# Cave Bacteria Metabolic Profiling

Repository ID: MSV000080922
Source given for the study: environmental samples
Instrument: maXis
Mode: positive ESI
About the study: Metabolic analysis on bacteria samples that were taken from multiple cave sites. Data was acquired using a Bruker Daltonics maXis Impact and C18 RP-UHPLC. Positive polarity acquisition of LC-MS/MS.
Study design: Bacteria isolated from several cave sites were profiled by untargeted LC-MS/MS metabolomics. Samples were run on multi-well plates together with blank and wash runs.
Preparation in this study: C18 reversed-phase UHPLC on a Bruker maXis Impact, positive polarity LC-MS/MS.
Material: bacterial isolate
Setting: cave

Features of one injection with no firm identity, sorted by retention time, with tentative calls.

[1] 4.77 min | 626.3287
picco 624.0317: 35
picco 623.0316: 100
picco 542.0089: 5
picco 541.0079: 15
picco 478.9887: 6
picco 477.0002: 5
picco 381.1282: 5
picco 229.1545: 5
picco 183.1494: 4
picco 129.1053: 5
Best ion formula, uncertain: C31H44N7O7+. Much of the strong signal is not assigned to this ion.

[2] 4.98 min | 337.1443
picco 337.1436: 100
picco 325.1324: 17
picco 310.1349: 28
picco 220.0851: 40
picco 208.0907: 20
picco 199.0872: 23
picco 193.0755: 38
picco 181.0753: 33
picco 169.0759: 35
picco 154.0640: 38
Best ion formula, uncertain: C22H17N4+.

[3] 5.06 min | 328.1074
picco 310.0936: 58
picco 285.1199: 15
picco 284.1178: 22 "C19H14N3+ (CO2 lost)"
picco 282.1003: 100 "C19H12N3+ (CH2O2 lost)"
picco 255.0932: 14 "C18H11N2+ (C2H3NO2 lost)"
picco 213.0648: 18 "C12H9N2O2+ (C8H5N lost)"
picco 195.0563: 32 "C12H7N2O+ (C8H7NO lost)"
picco 185.0703: 41 "C11H9N2O+ (C9H5NO lost)"
picco 167.0619: 42 "C11H7N2+ (C9H7NO2 lost)"
picco 140.0505: 18 "C10H6N+ (C10H8N2O2 lost)"
Ion C20H14N3O2+, likely [M+H]+ of C20H13N3O2; structure open. Class: Indoles and derivatives. Estimated probability 0.71.
Possible structures for C20H13N3O2 [M+H]+ (probability): Bisindolylmaleimide, O=C1N=C(O)C(c2c[nH]c3ccccc23)=C1c1c[nH]c2ccccc12 0.46; not listed 0.54

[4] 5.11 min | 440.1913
picco 341.2260: 8
picco 281.1422: 13 "C16H17N4O+ (C6H9NO4 lost)"
picco 280.1445: 100 "C17H18N3O+ (C5H8N2O4 lost)"
picco 263.1281: 8
picco 262.1363: 8 "C17H16N3+ (C5H10N2O5 lost)"
picco 213.0660: 14 "C12H9N2O2+"
picco 195.0539: 10
picco 185.0693: 18
picco 167.0613: 21 "C11H7N2+"
picco 129.1039: 8 "C6H13N2O+"
Ion C22H26N5O5+, likely [M+H]+ of C22H25N5O5; structure open. This scan alone may not settle the call. Estimated probability 0.74.
Possible structures for C22H25N5O5 [M+H]+ (probability): CC(C)CC(NC(=O)c1cc2c(cn1)[nH]c1ccccc12)C(=O)NC(CC(N)=O)C(=O)O (in silico) 0.13; not listed 0.87

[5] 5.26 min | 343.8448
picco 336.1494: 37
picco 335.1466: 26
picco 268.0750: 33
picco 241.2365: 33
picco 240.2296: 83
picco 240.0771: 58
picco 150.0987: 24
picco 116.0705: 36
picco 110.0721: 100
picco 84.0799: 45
Small ions: 116.0705 C5H10NO2+, 84.0799 C5H10N+. Often a marker: 84.0799 (lysine or pipecolate immonium); isomers are possible.

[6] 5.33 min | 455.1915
picco 324.0978: 20 "C17H14N3O4+ (C6H13NO2 lost)"
picco 297.1061: 12
picco 296.1020: 100 "C16H14N3O3+ (C7H13NO3 lost)"
picco 281.1480: 17
picco 280.1435: 86 "C17H18N3O+ (C6H9NO5 lost)"
picco 213.0652: 38 "C12H9N2O2+"
picco 212.0805: 21 "C12H10N3O+"
picco 195.0560: 26 "C12H7N2O+"
picco 185.0692: 38
picco 167.0595: 29 "C11H7N2+"
Best ion formula, uncertain: C23H27N4O6+. Estimated probability 0.53.

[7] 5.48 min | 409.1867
picco 294.1238: 4
picco 267.1316: 12
picco 266.1280: 100 "C16H16N3O+ (C6H9NO3 lost)"
picco 248.1160: 10
picco 214.0651: 4
picco 213.0653: 14 "C12H9N2O2+ (C10H16N2O2 lost)"
picco 195.0519: 8 "C7H7N4O3+"
picco 185.0679: 10 "C6H9N4O3+"
picco 167.0615: 10 "C11H7N2+"
picco 84.9632: 4
[M+H]+ of C22H24N4O4; a weak lead is CC(C)C(NC(=O)c1cc2c(cn1)[nH]c1ccccc12)C(=O)N1CCCC1C(=O)O or something close to it. Estimated probability 0.59.
Possible structures for C22H24N4O4 [M+H]+ (probability): CC(C)C(NC(=O)c1cc2c(cn1)[nH]c1ccccc12)C(=O)N1CCCC1C(=O)O 0.59; not listed 0.41

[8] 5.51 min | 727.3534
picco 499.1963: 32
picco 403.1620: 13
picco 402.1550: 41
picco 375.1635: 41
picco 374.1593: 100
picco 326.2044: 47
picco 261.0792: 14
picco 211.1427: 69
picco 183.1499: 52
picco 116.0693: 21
Small ions: 116.0693 C5H10NO2+.

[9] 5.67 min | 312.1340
picco 267.1306: 12
picco 266.1279: 45 "C16H16N3O+ (CH2O2 lost)"
picco 248.1171: 21 "C16H14N3+ (CH2O2 + H2O lost)"
picco 213.0660: 25 "C12H9N2O2+ (C5H9NO lost)"
picco 195.0554: 16 "C12H7N2O+ (C5H11NO2 lost)"
picco 186.0732: 17
picco 185.0710: 100 "C11H9N2O+ (C6H9NO2 lost)"
picco 181.0753: 8 "C12H9N2+ (C5H9NO3 lost)"
picco 168.0637: 11
picco 167.0602: 93 "C11H7N2+ (C6H11NO3 lost)"
Tentatively CC(C)C(NC(=O)c1cc2c(cn1)[nH]c1ccccc12)C(=O)O (C17H17N3O3, [M+H]+). Estimated probability 0.58.
Possible structures for C17H17N3O3 [M+H]+ (probability): CC(C)C(NC(=O)c1cc2c(cn1)[nH]c1ccccc12)C(=O)O 0.58; CC(C)C(NC(=O)c1nccc2c1[nH]c1ccccc12)C(=O)O (in silico) 0.05; not listed 0.37

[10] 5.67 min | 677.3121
picco 341.1667: 4
picco 340.1626: 25
picco 339.1601: 100 "C22H19N4+"
picco 222.1022: 11 "C14H12N3+"
[2M+H]+ of C22H18N4; a weak lead is 2,5-bis(3-indolylmethyl)pyrazine, c1ccc2c(Cc3cnc(Cc4c[nH]c5ccccc45)cn3)c[nH]c2c1 or something close to it. This ion alone may not settle the call. Estimated probability 0.51.

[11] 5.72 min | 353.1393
picco 353.1406: 9 "C22H17N4O+ (precursor)"
picco 230.1440: 7
picco 209.0889: 23
picco 208.0864: 100 "C13H10N3+ (C9H7NO lost)"
picco 182.0809: 7
picco 181.0760: 46 "C12H9N2+ (C10H8N2O lost)"
picco 169.0753: 10 "C11H9N2+ (C11H8N2O lost)"
picco 168.0664: 13
picco 154.0621: 14
picco 117.0579: 7
Ion C22H17N4O+, likely [M+H]+ of C22H16N4O; structure open. Estimated probability 0.80.
Possible structures for C22H16N4O [M+H]+ (probability): O=C(c1cncc(Cc2c[nH]c3ccccc23)n1)c1c[nH]c2ccccc12 (in silico) 0.15; O=C(c1cnc(Cc2c[nH]c3ccccc23)cn1)c1c[nH]c2ccccc12 (in silico) 0.03; not listed 0.82

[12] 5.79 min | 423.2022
picco 309.1478: 4 "C20H21O3+ (C3H6N4O lost)"
picco 308.1351: 7
picco 281.1481: 20
picco 280.1432: 100 "C17H18N3O+ (C6H9NO3 lost)"
picco 214.0651: 5
picco 213.0676: 15
picco 212.0806: 9 "C12H10N3O+"
picco 195.0554: 9 "C12H7N2O+"
picco 185.0699: 10 "C11H9N2O+"
picco 167.0597: 11 "C11H7N2+"
[M+H]+ of C23H26N4O4; a weak lead is CC(C)CC(NC(=O)c1cc2c(cn1)[nH]c1ccccc12)C(=O)N1CCCC1C(=O)O or something close to it. Estimated probability 0.63.
Possible structures for C23H26N4O4 [M+H]+ (probability): CC(C)CC(NC(=O)c1cc2c(cn1)[nH]c1ccccc12)C(=O)N1CCCC1C(=O)O 0.63; CCC(C)C(NC(=O)c1cc2c(cn1)[nH]c1ccccc12)C(=O)N1CCCC1C(=O)O 0.06; not listed 0.31

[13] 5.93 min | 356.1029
picco 339.0942: 7
picco 328.1031: 17
picco 312.1052: 7
picco 311.0976: 20
picco 310.0957: 100 "C20H12N3O+ (CH2O2 lost)"
picco 283.1033: 12
picco 282.1023: 61 "C19H12N3+ (C2H2O3 lost)"
picco 281.0938: 12
picco 255.0959: 8
picco 211.0539: 14
[M+H]+ of C21H13N3O3; a weak lead is Pityriacitrin B, O=C(O)c1cc2c([nH]c3ccccc32)c(C(=O)c2c[nH]c3ccccc23)n1 or something close to it. Estimated probability 0.50.
Possible structures for C21H13N3O3 [M+H]+ (probability): Pityriacitrin B, O=C(O)c1cc2c([nH]c3ccccc32)c(C(=O)c2c[nH]c3ccccc23)n1 0.43; O=C(O)c1cc2c([nH]c3ccccc32)c(=O)c(-c2c[nH]c3ccccc23)n1 0.10; not listed 0.47

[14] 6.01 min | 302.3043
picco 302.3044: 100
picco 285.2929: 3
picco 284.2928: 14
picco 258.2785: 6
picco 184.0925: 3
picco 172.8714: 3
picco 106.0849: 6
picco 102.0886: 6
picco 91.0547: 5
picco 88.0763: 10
Best ion formula, uncertain: C18H40NO2+.

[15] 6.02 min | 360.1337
picco 315.1302: 31
picco 314.1273: 47 "C20H16N3O+ (CH2O2 lost)"
picco 214.0682: 12
picco 213.0646: 33 "C12H9N2O2+ (C9H9NO lost)"
picco 195.0549: 19 "C12H7N2O+ (piece *C(=O)c1nccc2c1[nH]c1ccccc12)"
picco 186.0707: 32
picco 185.0712: 100 "C11H9N2O+ (C10H9NO2 lost)"
picco 168.0594: 12
picco 167.0603: 86 "C11H7N2+ (piece *c1nccc2c1[nH]c1ccccc12)"
picco 140.0453: 13 "C5H6N3O2+"
Likely O=C(NC(Cc1ccccc1)C(=O)O)c1nccc2c1[nH]c1ccccc12 (C21H17N3O3, [M+H]+). Estimated probability 0.71.
Possible structures for C21H17N3O3 [M+H]+ (probability): O=C(NC(Cc1ccccc1)C(=O)O)c1nccc2c1[nH]c1ccccc12 0.71; O=C(NC(Cc1ccccc1)C(=O)O)c1cc2c(cn1)[nH]c1ccccc12 0.06; not listed 0.23

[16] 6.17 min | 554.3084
picco 414.2913: 34
picco 413.2902: 100 "C23H41O6+ (C2H8NO4P lost)"
picco 383.2651: 18
picco 326.2140: 19 "C14H32NO7+"
picco 299.2595: 18 "C18H35O3+"
picco 268.2571: 29
picco 140.0642: 19
picco 125.1363: 21
picco 115.0372: 30 "C5H7O3+"
picco 95.0853: 22 "C7H11+"
Best ion formula, uncertain: C25H49NO10P+. Estimated probability 0.58.

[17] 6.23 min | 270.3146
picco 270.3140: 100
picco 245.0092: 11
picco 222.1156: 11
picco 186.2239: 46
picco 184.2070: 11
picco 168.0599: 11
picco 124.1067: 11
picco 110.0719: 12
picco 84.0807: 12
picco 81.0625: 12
Best ion formula, uncertain: C18H40N+. This scan alone may not settle the call.

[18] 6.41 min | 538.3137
picco 398.2993: 43
picco 397.2945: 100 "C23H41O5+ (C2H8NO4P lost)"
picco 397.2079: 12
picco 354.2798: 17
picco 353.2670: 21 "C21H37O4+ (C4H12NO5P lost)"
picco 299.2612: 14 "C18H35O3+"
picco 268.2633: 11 "C17H34NO+"
picco 151.1452: 10
picco 101.0770: 10
picco 99.0449: 35 "C5H7O2+"
Best ion formula, uncertain: C25H49NO9P+. Estimated probability 0.58.

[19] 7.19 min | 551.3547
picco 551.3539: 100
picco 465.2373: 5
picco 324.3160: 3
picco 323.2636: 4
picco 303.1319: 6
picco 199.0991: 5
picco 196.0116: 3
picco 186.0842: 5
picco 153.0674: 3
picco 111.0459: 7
Best ion formula, uncertain: C29H52NaO8+. This ion alone may not settle the call.

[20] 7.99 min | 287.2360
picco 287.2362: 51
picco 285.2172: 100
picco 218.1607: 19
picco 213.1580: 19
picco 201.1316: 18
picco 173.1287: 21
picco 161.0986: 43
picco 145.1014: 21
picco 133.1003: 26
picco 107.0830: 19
Best ion formula, uncertain: C20H31O+. Much of the strong signal is not assigned to this ion.

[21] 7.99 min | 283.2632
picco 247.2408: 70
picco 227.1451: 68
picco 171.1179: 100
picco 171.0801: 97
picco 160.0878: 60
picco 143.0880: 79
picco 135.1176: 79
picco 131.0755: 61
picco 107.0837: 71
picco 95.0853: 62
Best ion formula, uncertain: C18H35O2+. Much of the strong signal is not assigned to this ion.

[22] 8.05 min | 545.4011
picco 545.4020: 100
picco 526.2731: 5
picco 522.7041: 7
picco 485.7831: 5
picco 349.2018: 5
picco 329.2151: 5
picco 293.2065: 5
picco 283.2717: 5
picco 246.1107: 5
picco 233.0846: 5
Best ion formula, uncertain: C28H58NaO8+. This ion alone may not settle the call.

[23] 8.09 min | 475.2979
picco 419.2227: 10
picco 364.1719: 17
picco 363.1723: 72 "C20H28O4P+ (C8H16 lost)"
picco 308.1106: 16
picco 307.1075: 84 "C16H20O4P+ (C12H24 lost)"
picco 269.0569: 7
picco 252.0494: 30
picco 251.0464: 100
picco 175.0182: 5
picco 147.1148: 7
Ion C28H44O4P+, likely [M+H]+ of C28H43O4P; structure open. Estimated probability 0.86.
Possible structures for C28H43O4P [M+H]+ (probability): bis(2,4-ditert-butylphenyl) hydrogen phosphate, CC(C)(C)c1ccc(OP(=O)(O)Oc2ccc(C(C)(C)C)cc2C(C)(C)C)c(C(C)(C)C)c1 0.30; bis(2,6-ditert-butylphenyl) hydrogen phosphate, CC(C)(C)c1cccc(C(C)(C)C)c1OP(=O)(O)Oc1c(C(C)(C)C)cccc1C(C)(C)C 0.07; CC(C)(C)CC(C)(C)c1ccc(OP(=O)(O)Oc2ccc(C(C)(C)CC(C)(C)C)cc2)cc1 0.04; bis(3,5-ditert-butylphenyl) hydrogen phosphate, CC(C)(C)c1cc(OP(=O)(O)Oc2cc(C(C)(C)C)cc(C(C)(C)C)c2)cc(C(C)(C)C)c1 0.03; not listed 0.56

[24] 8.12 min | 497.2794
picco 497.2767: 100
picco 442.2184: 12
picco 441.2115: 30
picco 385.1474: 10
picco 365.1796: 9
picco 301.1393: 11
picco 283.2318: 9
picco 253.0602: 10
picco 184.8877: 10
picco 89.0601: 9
The ion is C28H43NaO4P+. This ion alone may not settle the call.

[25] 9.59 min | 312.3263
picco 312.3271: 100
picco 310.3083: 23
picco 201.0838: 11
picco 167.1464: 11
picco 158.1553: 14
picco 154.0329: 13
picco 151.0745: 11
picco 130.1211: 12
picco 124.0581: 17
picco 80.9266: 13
Best ion formula, uncertain: C20H42NO+. Much of the strong signal is not assigned to this ion.

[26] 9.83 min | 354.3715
picco 354.3716: 100 "C23H48NO+ (precursor)"
picco 286.2945: 6
picco 285.2958: 13
picco 284.2929: 60 "C18H38NO+ (C5H10 lost)"
picco 200.1950: 5
picco 158.1519: 5
picco 135.1222: 6
picco 128.1045: 6
picco 102.0923: 7 "C5H12NO+"
picco 88.1165: 5
Ion C23H48NO+, likely [M+H]+ of C23H47NO; structure open. Estimated probability 0.84.
Possible structures for C23H47NO [M+H]+ (probability): amylamine-C18:0, CCCCCCCCCCCCCCCCCC(=O)NCCCCC 0.09; N-(3-methylbutyl)octadecanamide, CCCCCCCCCCCCCCCCCC(=O)NCCC(C)C 0.07; not listed 0.84

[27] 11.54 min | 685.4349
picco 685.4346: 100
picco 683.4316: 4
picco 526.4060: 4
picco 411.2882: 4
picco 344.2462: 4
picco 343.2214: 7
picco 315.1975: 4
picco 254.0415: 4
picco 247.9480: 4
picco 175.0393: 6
The ion is C42H63NaO4P+. This ion alone may not settle the call.
